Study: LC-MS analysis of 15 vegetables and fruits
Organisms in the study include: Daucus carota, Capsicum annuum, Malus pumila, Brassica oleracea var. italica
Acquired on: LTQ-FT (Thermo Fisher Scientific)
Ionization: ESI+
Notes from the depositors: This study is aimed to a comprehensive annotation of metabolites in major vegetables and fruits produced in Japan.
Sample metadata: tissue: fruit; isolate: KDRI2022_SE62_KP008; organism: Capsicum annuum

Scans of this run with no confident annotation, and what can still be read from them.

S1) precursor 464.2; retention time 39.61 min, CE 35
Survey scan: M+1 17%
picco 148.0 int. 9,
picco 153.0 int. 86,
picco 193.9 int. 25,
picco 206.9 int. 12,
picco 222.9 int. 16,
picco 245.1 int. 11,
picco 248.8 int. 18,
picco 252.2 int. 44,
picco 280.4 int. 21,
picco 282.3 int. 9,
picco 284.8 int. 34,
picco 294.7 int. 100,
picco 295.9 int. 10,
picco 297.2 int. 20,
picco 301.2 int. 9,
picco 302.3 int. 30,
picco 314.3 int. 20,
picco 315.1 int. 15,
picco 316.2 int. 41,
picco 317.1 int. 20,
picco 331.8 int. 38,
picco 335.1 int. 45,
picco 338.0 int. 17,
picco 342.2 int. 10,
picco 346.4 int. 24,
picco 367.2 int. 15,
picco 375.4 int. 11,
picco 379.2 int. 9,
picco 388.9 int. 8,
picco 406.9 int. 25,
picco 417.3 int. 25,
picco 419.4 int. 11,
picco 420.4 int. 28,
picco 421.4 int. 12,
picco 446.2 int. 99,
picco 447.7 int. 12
Tentative composition C19H30NO12+. The call may need more than this one scan.

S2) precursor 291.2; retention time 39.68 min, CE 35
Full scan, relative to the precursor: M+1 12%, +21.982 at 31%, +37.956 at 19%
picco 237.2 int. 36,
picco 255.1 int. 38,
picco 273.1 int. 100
Tentative composition C14H27O6+. The call may need more than this one scan.

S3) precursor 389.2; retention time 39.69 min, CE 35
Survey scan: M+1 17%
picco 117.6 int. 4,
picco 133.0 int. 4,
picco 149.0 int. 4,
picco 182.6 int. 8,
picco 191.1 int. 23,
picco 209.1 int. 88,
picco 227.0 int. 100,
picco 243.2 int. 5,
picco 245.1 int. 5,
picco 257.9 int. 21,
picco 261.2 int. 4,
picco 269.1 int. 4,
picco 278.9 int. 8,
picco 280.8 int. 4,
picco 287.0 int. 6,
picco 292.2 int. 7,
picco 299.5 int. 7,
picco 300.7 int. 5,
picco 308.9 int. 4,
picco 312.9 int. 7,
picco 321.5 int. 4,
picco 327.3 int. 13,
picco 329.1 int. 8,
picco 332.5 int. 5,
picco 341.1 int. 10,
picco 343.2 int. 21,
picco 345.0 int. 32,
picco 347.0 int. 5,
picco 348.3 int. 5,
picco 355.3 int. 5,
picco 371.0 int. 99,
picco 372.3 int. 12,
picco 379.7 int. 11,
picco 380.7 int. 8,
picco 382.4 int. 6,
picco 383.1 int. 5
Tentative composition C19H33O8+. The call may need more than this one scan.

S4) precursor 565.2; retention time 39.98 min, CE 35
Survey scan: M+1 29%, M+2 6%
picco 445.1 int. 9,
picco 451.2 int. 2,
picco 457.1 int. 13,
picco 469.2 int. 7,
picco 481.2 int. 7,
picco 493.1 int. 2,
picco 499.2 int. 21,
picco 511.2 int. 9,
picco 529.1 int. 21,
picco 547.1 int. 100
Tentative composition C26H29O14+. The call may need more than this one scan.

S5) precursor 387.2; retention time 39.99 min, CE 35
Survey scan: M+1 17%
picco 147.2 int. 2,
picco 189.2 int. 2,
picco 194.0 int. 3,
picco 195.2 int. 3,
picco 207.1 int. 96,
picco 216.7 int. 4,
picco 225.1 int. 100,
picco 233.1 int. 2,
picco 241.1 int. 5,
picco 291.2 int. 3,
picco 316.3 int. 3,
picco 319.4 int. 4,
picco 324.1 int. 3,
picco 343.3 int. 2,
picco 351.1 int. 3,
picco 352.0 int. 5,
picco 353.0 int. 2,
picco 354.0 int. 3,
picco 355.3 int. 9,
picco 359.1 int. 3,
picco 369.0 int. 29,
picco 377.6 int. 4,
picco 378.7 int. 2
Tentative composition C19H31O8+. The call may need more than this one scan.

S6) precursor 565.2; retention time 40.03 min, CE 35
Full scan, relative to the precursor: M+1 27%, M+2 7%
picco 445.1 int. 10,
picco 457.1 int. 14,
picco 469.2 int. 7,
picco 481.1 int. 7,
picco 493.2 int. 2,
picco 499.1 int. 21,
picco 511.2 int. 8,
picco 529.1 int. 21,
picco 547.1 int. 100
Tentative composition C26H29O14+. The call may need more than this one scan.

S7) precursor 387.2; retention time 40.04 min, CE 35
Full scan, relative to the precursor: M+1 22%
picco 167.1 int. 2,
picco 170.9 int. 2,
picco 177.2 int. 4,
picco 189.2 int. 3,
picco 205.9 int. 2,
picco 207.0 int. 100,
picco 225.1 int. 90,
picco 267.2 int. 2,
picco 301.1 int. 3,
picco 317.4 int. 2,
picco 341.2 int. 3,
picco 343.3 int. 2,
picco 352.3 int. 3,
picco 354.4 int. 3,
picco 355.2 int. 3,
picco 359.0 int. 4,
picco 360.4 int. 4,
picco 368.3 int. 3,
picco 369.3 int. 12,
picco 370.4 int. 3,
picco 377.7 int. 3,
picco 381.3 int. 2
Tentative composition C19H31O8+. The call may need more than this one scan.

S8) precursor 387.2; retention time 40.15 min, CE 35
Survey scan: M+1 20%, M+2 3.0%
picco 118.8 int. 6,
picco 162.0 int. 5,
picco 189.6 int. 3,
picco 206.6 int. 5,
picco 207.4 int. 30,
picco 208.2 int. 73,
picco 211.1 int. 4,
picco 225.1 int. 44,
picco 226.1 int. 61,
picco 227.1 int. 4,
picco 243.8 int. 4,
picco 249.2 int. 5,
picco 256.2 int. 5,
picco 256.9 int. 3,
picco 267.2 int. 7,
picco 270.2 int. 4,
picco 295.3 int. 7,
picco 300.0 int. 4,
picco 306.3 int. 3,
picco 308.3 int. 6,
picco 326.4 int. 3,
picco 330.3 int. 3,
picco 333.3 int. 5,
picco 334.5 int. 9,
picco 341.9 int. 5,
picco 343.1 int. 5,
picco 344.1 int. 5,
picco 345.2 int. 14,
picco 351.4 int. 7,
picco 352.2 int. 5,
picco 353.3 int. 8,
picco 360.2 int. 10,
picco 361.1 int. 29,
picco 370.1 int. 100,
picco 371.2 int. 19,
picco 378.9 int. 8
Tentative composition C19H31O8+. The call may need more than this one scan.
